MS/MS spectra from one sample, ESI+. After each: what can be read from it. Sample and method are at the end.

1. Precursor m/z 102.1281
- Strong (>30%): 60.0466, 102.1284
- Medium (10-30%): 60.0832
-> Tentative composition C6H16N+. Observed at 133 s.

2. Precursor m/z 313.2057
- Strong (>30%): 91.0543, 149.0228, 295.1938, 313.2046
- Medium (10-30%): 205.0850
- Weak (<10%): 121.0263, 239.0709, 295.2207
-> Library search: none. No formula scored well. Mass differences fit H2O to 295.1938. Small ions: 91.0543 C7H7+. Observed at 134 s.

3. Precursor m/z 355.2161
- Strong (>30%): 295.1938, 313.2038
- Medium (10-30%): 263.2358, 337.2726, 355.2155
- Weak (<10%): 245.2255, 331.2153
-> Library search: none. No formula scored well. Mass differences fit C2H2O to 313.2038, C2H4O2 to 295.1938. Observed at 134 s.

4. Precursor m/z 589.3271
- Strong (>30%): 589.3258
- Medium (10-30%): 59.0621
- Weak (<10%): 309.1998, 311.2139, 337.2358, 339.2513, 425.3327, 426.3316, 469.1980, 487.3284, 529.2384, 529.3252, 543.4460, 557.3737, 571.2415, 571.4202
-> Tentative composition C35H45N2O6+. Another ion of the same compound would help confirm this. Observed at 135 s.

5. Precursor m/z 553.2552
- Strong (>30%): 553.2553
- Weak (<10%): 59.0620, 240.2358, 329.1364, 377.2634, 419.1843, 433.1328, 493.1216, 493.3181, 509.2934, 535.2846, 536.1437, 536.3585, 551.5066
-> Tentative composition C33H38NaO6+. Another ion of the same compound would help confirm this. Observed at 137 s.

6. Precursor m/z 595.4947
- Strong (>30%): 535.1867, 559.4708 [C36H63O4+ loss of 2 H2O], 577.4832 [C36H65O5+ loss of H2O], 595.4897 [precursor]
- Medium (10-30%): 279.2299 [C18H31O2+], 316.2009 [C20H28O3+•], 317.1854, 391.3560 [C26H47O2+], 405.3715 [C27H49O2+], 435.3460 [C27H47O4+], 535.3639, 560.4731, 578.4823
- Weak (<10%): 431.3378 [C24H47O6+], 453.1837, 463.3748 [C29H51O4+], 541.4608 [C36H61O3+ loss of 3 H2O], 553.1971
-> C36H67O6+; most likely C36H66O6 as [M+H]+. No structure assigned. Observed at 137 s.

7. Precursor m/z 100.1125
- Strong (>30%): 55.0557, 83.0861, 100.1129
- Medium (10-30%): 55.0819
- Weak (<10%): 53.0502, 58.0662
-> Composition C6H14N+; not identified further. Much of the strong signal is not assigned to this ion. Observed at 138 s.

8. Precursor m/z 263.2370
- Strong (>30%): 245.2263 [C18H29+ loss of H2O], 263.2352 [precursor]
- Medium (10-30%): 81.0702 [C6H9+], 95.0851 [C7H11+], 133.0997
- Weak (<10%): 67.0556, 79.0543 [C6H7+], 93.0691 [C7H9+], 109.1026, 121.0993, 123.1148, 135.1142, 137.1337, 147.1152, 161.1326 [C12H17+], 165.1617, 179.1802 [C13H23+ loss of C5H8O], 203.1120
-> Tentatively the lipid FA 18:2 (C18H32O2, [M+H-H2O]+). This scan alone may not settle the call. Observed at 138 s.

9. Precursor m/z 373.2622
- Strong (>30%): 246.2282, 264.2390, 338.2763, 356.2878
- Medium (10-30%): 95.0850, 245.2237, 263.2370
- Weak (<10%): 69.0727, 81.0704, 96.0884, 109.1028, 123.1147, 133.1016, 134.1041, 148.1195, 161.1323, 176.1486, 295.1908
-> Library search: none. No formula scored well. Small ions: 161.1323 C12H17+, 133.1016 C10H13+, 95.0850 C7H11+, 81.0704 C6H9+. Observed at 139 s.

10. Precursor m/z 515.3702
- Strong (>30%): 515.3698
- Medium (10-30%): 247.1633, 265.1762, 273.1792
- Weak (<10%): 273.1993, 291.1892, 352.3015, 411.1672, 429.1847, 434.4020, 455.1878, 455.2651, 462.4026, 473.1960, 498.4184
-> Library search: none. Candidate ion formulas, none certain: C27H51N2O7+ (56% of fragment height). Observed at 139 s.

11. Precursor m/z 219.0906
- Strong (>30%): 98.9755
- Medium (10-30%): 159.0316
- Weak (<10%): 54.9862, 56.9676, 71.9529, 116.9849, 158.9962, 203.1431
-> Likely metal adduct ion. Observed at 140 s.

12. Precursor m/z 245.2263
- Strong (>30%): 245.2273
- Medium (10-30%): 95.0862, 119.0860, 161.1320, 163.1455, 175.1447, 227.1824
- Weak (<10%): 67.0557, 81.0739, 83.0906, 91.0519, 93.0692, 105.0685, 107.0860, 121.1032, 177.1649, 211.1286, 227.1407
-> Tentative composition C18H29+. Observed at 141 s.

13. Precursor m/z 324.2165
- Strong (>30%): 149.0220 [C8H5O3+], 205.0848, 279.1582 [C16H23O4+ loss of C2H7N], 324.2174 [precursor]
-> Tentative composition C18H30NO4+. This spectrum alone may not be enough to confirm it. Observed at 141 s.
Chance of each structure for C18H26O4 [M+NH4]+: Dipentyl phthalate, CCCCCOC(=O)c1ccccc1C(=O)OCCCCC: 24% | other: 76%

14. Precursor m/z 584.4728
- Strong (>30%): 371.2288 [C16H35O9+], 584.4719 [precursor]
- Medium (10-30%): 133.0868 [C6H13O3+]
- Weak (<10%): 89.0611, 104.1073, 177.1147 [C11H15NO+•], 221.1375 [C10H21O5+], 283.1837, 327.1991 [C14H31O8+], 452.1614, 481.2010, 497.2744, 526.3801, 549.4521, 554.3338, 554.8335, 567.4516
-> Tentative composition C30H66NO9+. This scan alone may not settle the call. Observed at 142 s.

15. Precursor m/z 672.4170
- Strong (>30%): 613.3463 [C30H55NaO9P+ loss of C3H9N], 672.4205 [precursor]
- Medium (10-30%): 489.3542
- Weak (<10%): 459.2858, 467.3712, 612.4773, 655.3344, 655.5001
-> Tentative composition C33H64NNaO9P+. Observed at 145 s.

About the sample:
Organism or sample type: Homo sapiens
Study design: Serum lipidomics of patients with secondary progressive multiple sclerosis (SPMS) compared with benign multiple sclerosis (BMS). The aim is to find lipid biomarkers that distinguish SPMS from BMS. Pooled plasma, lipid standards and experiment pool runs serve as controls.
Preparation in this study: Serum lipid extraction.
Material: serum
Method: LC-QTOF positive mode
Clinical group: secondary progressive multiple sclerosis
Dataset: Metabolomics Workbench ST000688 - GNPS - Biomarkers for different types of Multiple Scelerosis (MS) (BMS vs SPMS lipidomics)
